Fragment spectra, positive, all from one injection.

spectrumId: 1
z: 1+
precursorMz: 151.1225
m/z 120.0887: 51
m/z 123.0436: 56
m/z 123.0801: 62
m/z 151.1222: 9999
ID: C9H15N2+; most likely C9H14N2 as [M+H]+. No structure assigned. Retention 38 s.

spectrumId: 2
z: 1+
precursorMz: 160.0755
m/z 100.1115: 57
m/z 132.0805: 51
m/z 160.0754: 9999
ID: Tentative composition C10H10NO+. This scan alone may not settle the call. Retention 136 s.

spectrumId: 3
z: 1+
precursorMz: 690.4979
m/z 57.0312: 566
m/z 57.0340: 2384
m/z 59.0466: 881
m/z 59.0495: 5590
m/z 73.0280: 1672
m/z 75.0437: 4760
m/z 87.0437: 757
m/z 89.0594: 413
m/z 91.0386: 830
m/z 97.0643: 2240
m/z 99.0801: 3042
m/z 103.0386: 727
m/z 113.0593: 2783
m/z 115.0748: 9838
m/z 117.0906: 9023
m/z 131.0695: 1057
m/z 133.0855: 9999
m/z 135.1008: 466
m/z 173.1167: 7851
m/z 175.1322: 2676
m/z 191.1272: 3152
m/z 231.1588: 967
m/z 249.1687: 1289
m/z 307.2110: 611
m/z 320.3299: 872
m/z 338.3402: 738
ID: C33H72NO13+; most likely C33H68O13 as [M+NH4]+. No structure assigned. Retention 448 s.
Peak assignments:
  57.0340 = C3H5O+
  59.0495 = C3H7O+
  73.0280 = C3H5O2+
  75.0437 = C3H7O2+
  87.0437 = C4H7O2+
  89.0594 = C4H9O2+
  91.0386 = C3H7O3+
  97.0643 = C6H9O+
  99.0801 = C6H11O+
  103.0386 = C4H7O3+
  113.0593 = C6H9O2+
  115.0748 = C6H11O2+
  117.0906 = C6H13O2+
  131.0695 = C6H11O3+
  133.0855 = C6H13O3+
  135.1008 = C6H15O3+
  173.1167 = C9H17O3+
  175.1322 = C9H19O3+
  191.1272 = C9H19O4+
  231.1588 = C12H23O4+
  249.1687 = C12H25O5+
  307.2110 = C15H31O6+
  320.3299 = C22H42N+
  338.3402 = C22H44NO+

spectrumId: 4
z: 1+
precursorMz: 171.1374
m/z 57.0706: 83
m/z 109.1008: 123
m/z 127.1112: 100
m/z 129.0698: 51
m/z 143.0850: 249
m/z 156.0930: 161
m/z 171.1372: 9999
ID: Tentative composition C10H19O2+. May be an in-source fragment. Retention 479 s.

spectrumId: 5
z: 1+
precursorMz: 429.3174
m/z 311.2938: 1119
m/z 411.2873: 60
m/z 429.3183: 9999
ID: Tentatively Laureth-5, CCCCCCCCCCCCOCCOCCOCCOCCOCCO or a related isomer (C22H46O6, [M+Na]+). This ion alone may not settle the call. Retention 579 s.
Peak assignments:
  311.2938 = C20H39O2+
  429.3183 = C22H46NaO6+ (precursor)

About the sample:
Source given for the study: environmental samples
Acquired on: LTQ Orbitrap Elite
Material: sea spray aerosol on filter
Project: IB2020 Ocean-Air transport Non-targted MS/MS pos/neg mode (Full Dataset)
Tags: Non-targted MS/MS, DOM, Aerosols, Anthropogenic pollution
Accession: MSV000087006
